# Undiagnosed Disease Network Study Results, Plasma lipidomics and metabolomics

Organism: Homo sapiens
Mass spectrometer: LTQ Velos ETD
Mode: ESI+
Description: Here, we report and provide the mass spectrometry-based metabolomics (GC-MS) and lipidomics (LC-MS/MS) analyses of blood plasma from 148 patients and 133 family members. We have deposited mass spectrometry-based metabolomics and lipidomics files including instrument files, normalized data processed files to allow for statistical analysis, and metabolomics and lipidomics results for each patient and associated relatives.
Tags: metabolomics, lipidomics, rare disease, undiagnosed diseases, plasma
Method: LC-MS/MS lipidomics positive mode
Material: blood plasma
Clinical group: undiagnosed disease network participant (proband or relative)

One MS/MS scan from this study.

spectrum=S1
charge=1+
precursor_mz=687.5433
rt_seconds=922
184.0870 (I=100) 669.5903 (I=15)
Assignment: Ion formula C38H76N2O6P+; adduct and structure open. A better scan would help confirm this.
